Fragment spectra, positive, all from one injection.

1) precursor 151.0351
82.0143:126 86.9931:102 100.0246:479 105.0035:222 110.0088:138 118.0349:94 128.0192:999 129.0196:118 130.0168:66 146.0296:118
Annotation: Reads as magnesium adduct ion (MgC5H7N2O2+). Estimated probability 0.79. Eluted at 165 s.

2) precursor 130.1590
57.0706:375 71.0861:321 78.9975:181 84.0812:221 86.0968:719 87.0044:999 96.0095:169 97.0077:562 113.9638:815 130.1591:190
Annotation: Fragment formulas: 86.0968 C5H12N+, 57.0706 C4H9+. Ion formula C8H20N+; adduct and structure open. Some main peaks are unassigned, so the spectrum may be mixed. Eluted at 167 s.

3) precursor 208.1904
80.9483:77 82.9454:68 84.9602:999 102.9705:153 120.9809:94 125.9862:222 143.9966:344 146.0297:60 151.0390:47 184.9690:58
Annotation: Best ion formula, uncertain: C10H26NO3+. This ion alone may not settle the call. Some main peaks are unassigned, so the spectrum may be mixed. Eluted at 167 s.

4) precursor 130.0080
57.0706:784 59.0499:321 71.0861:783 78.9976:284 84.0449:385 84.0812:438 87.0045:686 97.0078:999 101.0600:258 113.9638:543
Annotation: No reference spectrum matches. Formula: undetermined. Eluted at 167 s.

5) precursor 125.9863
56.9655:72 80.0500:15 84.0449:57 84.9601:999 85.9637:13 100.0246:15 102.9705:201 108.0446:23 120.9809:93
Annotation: Reads as calcium adduct ion (CaC3H4NO2+). Estimated probability 0.65. Eluted at 168 s.

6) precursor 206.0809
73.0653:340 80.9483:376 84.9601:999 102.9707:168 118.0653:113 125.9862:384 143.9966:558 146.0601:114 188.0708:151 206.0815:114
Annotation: Main product ions: 188.0708 C11H10NO2+, 146.0601 C9H8NO+, 118.0653 C8H8N+. Best ion formula, uncertain: C11H12NO3+. Some main peaks are unassigned, so the spectrum may be mixed. Eluted at 165 s.

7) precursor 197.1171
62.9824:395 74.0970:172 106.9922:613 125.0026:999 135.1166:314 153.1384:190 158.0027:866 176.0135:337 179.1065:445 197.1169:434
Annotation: Peaks explained: 179.1065 C11H15O2+, 135.1166 C10H15+. Ion formula C11H17O3+; adduct and structure open. Some main peaks are unassigned, so the spectrum may be mixed. Eluted at 169 s.

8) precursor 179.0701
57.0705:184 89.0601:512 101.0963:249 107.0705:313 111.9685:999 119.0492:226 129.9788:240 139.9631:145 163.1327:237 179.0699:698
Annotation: Best ion formula, uncertain: C10H11O3+. Eluted at 170 s.

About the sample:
Organism: Homo sapiens
Acquired on: Q Exactive
Study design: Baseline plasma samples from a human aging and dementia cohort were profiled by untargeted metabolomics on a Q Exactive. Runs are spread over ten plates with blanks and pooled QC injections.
Sample: material: blood plasma
Dataset: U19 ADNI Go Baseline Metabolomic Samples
